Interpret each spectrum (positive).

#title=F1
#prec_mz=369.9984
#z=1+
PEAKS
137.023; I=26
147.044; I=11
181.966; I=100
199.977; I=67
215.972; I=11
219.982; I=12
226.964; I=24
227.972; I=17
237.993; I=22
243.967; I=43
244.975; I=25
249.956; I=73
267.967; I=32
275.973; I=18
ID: Reads as inorganic or metal-containing ion. (p = 0.80). Retention time: 124 s.

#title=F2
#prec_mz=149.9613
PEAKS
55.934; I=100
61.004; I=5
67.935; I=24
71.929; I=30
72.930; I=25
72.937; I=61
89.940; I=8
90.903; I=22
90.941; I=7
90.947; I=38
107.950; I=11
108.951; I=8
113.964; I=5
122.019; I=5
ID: Reads as inorganic or metal-containing ion. (p = 0.80). Retention time: 102 s.

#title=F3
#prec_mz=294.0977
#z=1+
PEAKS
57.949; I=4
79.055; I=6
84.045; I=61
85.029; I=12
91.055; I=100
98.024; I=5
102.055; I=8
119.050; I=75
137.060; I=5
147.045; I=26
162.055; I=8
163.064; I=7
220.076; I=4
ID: Main product ions: 162.055 C9H8NO2+, 119.050 C8H7O+, 102.055 C4H8NO2+, 91.055 C7H7+, 85.029 C4H5O2+, 84.045 C4H6NO+. Likely formula C14H15NO6 ([M+H]+, ion C14H16NO6+). (p = 0.84). Retention time: 124 s.
Structure candidates for C14H15NO6 [M+H]+, most likely first: O=C(O)CCC(NC(=O)C=Cc1ccc(O)cc1)C(=O)O (23%); other (77%)

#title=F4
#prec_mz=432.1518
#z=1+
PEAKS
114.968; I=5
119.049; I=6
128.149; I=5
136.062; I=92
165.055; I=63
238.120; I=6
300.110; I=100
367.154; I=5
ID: Losses from the precursor: C5H8O4 to 300.110. Fragments with one fitting formula: 136.062 C5H6N5+. Possible markers: 136.062 (protonated adenine). Formula candidates: C19H22N5O7+ (83% of fragment height). Retention time: 102 s.

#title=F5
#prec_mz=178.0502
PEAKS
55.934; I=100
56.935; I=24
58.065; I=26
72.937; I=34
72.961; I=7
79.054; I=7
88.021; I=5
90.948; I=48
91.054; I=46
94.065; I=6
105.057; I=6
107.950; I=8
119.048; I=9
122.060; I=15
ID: The ion is C9H8NO3+. This ion alone may not settle the call. Some main peaks are unassigned, so the spectrum may be mixed. Retention time: 120 s.

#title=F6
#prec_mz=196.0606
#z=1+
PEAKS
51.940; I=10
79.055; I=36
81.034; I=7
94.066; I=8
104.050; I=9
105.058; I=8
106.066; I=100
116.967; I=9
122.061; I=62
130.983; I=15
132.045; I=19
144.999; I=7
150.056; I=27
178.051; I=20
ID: Losses from the precursor: CH2O2 + H2O to 132.045, C2H2O3 to 122.061. Peaks explained: 122.061 C7H8NO+, 106.066 C7H8N+, 104.050 C7H6N+, 79.055 C6H7+. Likely formula C9H9NO4 ([M+H]+, ion C9H10NO4+). (p = 0.83). Retention time: 119 s.

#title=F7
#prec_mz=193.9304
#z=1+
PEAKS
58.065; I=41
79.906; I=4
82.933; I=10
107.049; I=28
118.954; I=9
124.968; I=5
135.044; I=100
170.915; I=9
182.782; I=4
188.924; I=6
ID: Unassigned. Retention time: 102 s.

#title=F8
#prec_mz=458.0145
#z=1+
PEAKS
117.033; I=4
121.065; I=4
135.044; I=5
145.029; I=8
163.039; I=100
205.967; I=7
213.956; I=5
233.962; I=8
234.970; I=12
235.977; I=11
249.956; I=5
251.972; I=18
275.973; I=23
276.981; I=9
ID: Reads as inorganic or metal-containing ion. (p = 0.80). Retention time: 109 s.

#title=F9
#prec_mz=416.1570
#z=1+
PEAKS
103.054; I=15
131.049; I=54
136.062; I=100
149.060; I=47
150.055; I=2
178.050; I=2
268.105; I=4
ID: Formula candidates: C19H22N5O6+ (100% of fragment height). If right, neutral C19H21N5O6, [M+H]+. Assuming C19H22N5O6+: main product ions: 149.060 C9H9O2+, 136.062 C5H6N5+, 131.049 C9H7O+, 103.054 C8H7+. Retention time: 136 s.

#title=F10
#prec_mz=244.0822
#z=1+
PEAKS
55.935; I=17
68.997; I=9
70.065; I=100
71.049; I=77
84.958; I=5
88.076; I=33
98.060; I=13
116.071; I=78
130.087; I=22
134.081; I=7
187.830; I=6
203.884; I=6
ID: Ion formula probably C10H14NO6+. This ion alone may not settle the call. (p = 0.75). Retention time: 105 s.

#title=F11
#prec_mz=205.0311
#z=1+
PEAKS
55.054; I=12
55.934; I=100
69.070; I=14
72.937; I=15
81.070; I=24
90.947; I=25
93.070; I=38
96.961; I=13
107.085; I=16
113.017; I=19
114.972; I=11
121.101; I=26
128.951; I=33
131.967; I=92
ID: Likely iron adduct ion: FeC10H13O+. (p = 0.83). Retention time: 144 s.

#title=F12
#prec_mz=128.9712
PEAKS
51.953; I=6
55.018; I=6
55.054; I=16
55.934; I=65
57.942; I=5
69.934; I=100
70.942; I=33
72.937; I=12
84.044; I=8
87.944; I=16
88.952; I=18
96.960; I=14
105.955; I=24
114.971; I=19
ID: Reads as inorganic or metal-containing ion. (p = 0.80). Retention time: 103 s.

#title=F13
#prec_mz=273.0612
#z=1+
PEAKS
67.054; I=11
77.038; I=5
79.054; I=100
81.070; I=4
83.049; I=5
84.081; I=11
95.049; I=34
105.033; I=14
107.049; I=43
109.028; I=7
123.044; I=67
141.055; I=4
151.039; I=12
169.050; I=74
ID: Fragments with one fitting formula: 169.050 C8H9O4+, 123.044 C7H7O2+, 79.054 C6H7+. Retention time: 132 s.

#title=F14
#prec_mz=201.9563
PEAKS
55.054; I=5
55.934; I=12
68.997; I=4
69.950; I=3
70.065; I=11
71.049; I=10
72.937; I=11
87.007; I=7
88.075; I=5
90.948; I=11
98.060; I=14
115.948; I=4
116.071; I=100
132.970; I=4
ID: Reads as inorganic or metal-containing ion. A better scan would help confirm this. (p = 0.78). Retention time: 105 s.

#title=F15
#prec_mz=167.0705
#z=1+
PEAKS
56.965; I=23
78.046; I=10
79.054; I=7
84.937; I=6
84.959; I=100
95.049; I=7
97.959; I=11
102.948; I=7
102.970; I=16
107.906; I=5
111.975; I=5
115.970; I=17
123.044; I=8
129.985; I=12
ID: Likely calcium adduct ion: CaC3H15N2O3+. (p = 0.54). Retention time: 144 s.

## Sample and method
Source: Piper
MS platform: Orbitrap ID-X
Study design: Twenty-seven Piper species were profiled by untargeted LC-HRMS to survey their chemistry, especially alkaloids. Leaf extracts were analysed in data-dependent acquisition mode. Each run is a different species.
Preparation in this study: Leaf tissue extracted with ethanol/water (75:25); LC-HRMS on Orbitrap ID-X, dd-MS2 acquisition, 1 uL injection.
Material: leaf
Method: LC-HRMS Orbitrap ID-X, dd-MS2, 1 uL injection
Extract: ethanol/water 75:25
Study: Piper Plants LC-HRMS Screening
Tags: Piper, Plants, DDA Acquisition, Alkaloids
